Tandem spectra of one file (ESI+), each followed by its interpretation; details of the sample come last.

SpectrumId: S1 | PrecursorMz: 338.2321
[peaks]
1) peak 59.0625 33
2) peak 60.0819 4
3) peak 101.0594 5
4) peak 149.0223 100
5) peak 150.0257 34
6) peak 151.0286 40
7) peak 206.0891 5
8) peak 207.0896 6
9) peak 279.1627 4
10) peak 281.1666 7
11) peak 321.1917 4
Ion formula probably C19H32NO4+. It comes off at 303 s.

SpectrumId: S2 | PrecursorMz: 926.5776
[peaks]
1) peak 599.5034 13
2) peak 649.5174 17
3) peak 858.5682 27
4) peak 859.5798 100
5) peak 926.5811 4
Ion formula probably C49H85NO13P+. It comes off at 318 s.

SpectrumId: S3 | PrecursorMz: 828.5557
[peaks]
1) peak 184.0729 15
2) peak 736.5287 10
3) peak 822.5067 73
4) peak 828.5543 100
Ion formula probably C48H79NO8P+. A better scan would help confirm this. It comes off at 317 s.

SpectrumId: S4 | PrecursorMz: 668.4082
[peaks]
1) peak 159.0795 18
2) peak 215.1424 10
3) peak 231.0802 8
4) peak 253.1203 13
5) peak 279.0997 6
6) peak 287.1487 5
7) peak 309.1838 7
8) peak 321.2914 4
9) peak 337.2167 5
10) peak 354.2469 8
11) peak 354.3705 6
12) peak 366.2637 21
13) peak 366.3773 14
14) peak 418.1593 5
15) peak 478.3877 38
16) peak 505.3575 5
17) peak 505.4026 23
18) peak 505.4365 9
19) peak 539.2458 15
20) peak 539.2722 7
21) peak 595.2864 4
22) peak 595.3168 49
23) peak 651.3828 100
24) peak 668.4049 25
Losses from the precursor: NH3 to 651.3828. Candidate ion formulas, none certain: C32H59N3NaO10+ 0.10. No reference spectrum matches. It comes off at 319 s.

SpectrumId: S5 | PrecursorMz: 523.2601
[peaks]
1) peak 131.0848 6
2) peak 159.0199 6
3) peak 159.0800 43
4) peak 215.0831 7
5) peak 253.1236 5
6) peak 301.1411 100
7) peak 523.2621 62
Candidate ion formulas, none certain: C33H35N2O4+ 0.09. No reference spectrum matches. It comes off at 316 s.

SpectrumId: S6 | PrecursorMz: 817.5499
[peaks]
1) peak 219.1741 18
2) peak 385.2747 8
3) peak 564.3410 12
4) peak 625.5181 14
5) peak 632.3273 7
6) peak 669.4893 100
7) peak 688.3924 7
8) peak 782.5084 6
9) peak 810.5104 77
Ion formula probably C48H73N4O7+. A better scan would help confirm this. It comes off at 320 s.
Fragment ions: 782.5084: C48H68N3O6+ (loss of H2O + NH3) | 688.3924: C40H54N3O7+ (loss of C8H19N) | 564.3410: C33H46N3O5+ | 385.2747: C25H37O3+ | 219.1741: C15H23O+

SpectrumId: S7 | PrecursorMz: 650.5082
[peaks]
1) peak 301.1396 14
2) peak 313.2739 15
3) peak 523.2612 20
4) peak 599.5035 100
Candidate ion formulas, none certain: C35H73NO7P+ 0.12. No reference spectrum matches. It comes off at 316 s.

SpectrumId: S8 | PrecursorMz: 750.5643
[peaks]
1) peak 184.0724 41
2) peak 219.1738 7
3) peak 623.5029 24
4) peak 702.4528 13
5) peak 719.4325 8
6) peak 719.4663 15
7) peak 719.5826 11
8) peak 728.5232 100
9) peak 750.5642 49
Ion formula probably C40H81NO9P+. Some main peaks are unassigned, so the spectrum may be mixed. It comes off at 312 s.

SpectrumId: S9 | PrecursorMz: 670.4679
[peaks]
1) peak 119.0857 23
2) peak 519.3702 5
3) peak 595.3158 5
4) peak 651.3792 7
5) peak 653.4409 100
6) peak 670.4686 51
C40H64NO7+; most likely C40H60O7 as [M+NH4]+. No structure assigned. It comes off at 319 s.
Candidates for C40H60O7 [M+NH4]+, with the chance of each: CCCCCCCCCCCCCCCCCC(=O)OCC(O)C1OC(c2ccc(C)cc2)OC2COC(c3ccc(C)cc3)OC21: 30% | CCCCCCCCCCCCCCCCCC(=O)OCC(O)C1OC(c2ccc(C)c(C)c2)OC2COC(c3ccccc3)OC21 (in silico): 3% | CCCCCCCCCCCCCCCC(=O)OCC(O)C1OC(c2ccc(CC)cc2)OC2COC(c3ccc(CC)cc3)OC21 (in silico): 3% | other: 64%
Fragment ions: 670.4686: C40H64NO7+ precursor | 653.4409: C40H61O7+ (loss of NH3) | 519.3702: C31H51O6+ (loss of C9H13NO) | 119.0857: C9H11+

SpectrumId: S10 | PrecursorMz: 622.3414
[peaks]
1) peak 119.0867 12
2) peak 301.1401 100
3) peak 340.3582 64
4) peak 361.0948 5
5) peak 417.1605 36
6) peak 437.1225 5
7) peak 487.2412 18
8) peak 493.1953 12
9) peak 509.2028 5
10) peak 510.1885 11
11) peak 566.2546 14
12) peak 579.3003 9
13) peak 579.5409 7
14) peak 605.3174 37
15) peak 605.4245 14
Losses from the precursor: NH3 to 605.3174. Small ions: 119.0867 C9H11+. No formula scored well. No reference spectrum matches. It comes off at 306 s.

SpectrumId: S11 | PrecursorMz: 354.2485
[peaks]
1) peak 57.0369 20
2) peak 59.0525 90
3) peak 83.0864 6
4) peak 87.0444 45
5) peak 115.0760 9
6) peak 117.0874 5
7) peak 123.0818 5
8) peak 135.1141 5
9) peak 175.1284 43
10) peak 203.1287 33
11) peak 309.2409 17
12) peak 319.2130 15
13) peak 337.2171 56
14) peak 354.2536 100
Losses from the precursor: H2O + NH3 to 319.2130. Small ions: 115.0760 C6H11O2+, 87.0444 C4H7O2+, 83.0864 C6H11+. No formula scored well. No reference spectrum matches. It comes off at 319 s.

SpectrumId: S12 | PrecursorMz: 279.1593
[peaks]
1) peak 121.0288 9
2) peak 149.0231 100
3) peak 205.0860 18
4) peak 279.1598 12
Tentatively Dibutyl phthalate, CCCCOC(=O)c1ccccc1C(=O)OCCCC or a related isomer (C16H22O4, [M+H]+). Class: Benzene and substituted derivatives. It comes off at 303 s.
Candidates for C16H22O4 [M+H]+, with the chance of each: Octyl hydrogen phthalate, CCCCCCCCOC(=O)c1ccccc1C(=O)O: 30% | Dibutyl phthalate, CCCCOC(=O)c1ccccc1C(=O)OCCCC: 12% | Diisobutyl phthalate, CC(C)COC(=O)c1ccccc1C(=O)OCC(C)C: 5% | Butyl isobutyl phthalate, CCCCOC(=O)c1ccccc1C(=O)OCC(C)C: 4% | other: 49%
Fragment ions: 279.1598: C16H23O4+ precursor | 205.0860: C12H13O3+ (loss of C4H10O) | 149.0231: C8H5O3+ (loss of C8H18O) | 121.0288: C7H5O2+ (loss of C9H18O2)

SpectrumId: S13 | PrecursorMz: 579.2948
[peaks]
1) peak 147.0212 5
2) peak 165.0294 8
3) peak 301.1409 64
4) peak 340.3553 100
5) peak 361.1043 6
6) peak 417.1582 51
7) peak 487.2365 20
Composition C32H44NaO8+; not identified further. Another ion of the same compound would help confirm this. It comes off at 306 s.

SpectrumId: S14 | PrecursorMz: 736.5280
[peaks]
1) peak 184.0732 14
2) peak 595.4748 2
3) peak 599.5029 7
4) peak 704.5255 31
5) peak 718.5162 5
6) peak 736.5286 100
Ion formula probably C42H75NO7P+. It comes off at 317 s.

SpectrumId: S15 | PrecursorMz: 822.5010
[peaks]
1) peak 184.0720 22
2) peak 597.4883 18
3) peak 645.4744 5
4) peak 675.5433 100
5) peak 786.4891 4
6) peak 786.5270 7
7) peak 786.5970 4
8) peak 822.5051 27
Ion formula probably C48H69N3NaO7+. Another ion of the same compound would help confirm this. It comes off at 305 s.

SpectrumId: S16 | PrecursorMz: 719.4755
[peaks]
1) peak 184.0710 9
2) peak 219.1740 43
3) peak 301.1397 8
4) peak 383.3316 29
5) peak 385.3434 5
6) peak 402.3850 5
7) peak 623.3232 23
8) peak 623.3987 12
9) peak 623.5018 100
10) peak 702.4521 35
Losses from the precursor: NH3 to 702.4521. Candidate ion formulas, none certain: C39H67N4O6S+ 0.09. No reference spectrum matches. It comes off at 312 s.

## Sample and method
Source: Mus musculus
Time: 1 year old
Method: QTOF positive mode
Genotype: ABCA1/ABCG1 double knockout, RPE specific (Tyrosinase Cre)
Material: retinal tissue
Sex: male
Project: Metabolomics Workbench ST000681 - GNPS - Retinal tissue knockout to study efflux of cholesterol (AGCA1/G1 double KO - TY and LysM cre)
